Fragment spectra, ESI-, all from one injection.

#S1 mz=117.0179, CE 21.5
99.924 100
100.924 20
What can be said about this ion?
Reads as inorganic or metal-containing ion. A better scan would help confirm this. The spectrum may be mixed. Retention 114 s.

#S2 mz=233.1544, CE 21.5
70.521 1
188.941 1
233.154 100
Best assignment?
Ion formula probably C15H21O2-. May be an in-source fragment. Retention 114 s.

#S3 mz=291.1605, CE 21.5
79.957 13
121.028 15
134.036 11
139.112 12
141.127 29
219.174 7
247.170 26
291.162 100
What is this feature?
Ion formula probably C17H23O4-. A better scan would help confirm this. The spectrum may be mixed. Retention 114 s.

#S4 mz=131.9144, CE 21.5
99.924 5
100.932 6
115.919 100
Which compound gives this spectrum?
Reads as inorganic or metal-containing ion. A better scan would help confirm this. Retention 114 s.

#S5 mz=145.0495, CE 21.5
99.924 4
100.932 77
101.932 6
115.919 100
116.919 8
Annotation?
Reads as inorganic or metal-containing ion. The spectrum may be mixed. Retention 115 s.

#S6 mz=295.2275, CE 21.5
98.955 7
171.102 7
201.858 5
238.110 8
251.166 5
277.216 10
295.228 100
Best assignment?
Ion C18H31O3-, likely [M-H]- of C18H32O3; structure open. The spectrum may be mixed. Retention 115 s.

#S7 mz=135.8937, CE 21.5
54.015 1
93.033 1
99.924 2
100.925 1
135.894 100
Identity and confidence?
Reads as inorganic or metal-containing ion. A better scan would help confirm this. Retention 115 s.

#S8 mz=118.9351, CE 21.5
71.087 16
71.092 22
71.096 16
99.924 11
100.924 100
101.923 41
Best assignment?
Reads as inorganic or metal-containing ion. A better scan would help confirm this. The spectrum may be mixed. Retention 115 s.

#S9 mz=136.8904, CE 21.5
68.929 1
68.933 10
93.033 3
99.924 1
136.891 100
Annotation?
Reads as inorganic or metal-containing ion. Retention 116 s.

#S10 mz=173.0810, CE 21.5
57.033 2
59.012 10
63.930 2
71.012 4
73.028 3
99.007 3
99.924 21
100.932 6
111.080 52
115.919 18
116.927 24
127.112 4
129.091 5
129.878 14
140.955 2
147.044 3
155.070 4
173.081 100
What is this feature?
Reads as inorganic or metal-containing ion. A better scan would help confirm this. Retention 116 s.

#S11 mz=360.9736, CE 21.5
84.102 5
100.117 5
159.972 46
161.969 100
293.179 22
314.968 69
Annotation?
Ion formula C14H10Cl3N2O3-; adduct and structure open. The selected precursor is its M+2 isotope peak. Retention 116 s.

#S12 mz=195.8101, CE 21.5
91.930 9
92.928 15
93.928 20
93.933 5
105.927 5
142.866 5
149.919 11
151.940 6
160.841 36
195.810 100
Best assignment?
Reads as inorganic or metal-containing ion. Retention 116 s.

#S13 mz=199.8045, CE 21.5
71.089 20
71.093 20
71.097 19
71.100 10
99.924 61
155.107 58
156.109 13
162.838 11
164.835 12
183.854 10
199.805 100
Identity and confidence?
Reads as inorganic or metal-containing ion. The spectrum may be mixed. Retention 117 s.

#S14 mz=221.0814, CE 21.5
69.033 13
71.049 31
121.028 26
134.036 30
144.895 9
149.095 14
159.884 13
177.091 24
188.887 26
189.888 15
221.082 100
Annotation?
[M-H]- of C12H14O4; best candidate, uncertain: Monobutyl phthalate, CCCCOC(=O)c1ccccc1C(=O)O. The spectrum may be mixed. Retention 118 s.

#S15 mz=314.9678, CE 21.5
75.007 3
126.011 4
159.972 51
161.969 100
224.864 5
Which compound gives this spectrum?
Ion formula C13H8Cl3N2O-; adduct and structure open. The selected precursor is its M+2 isotope peak. The spectrum may be mixed. Retention 118 s.

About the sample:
Species: Solanum lycopersicum
Instrument: Thermo Q Exactive Plus Orbitrap
Treatment: control (no waterlogging)
Extract: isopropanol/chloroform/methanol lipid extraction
Method: C30 reversed phase, negative mode
Material: roots
Strain: Moneymaker
Title: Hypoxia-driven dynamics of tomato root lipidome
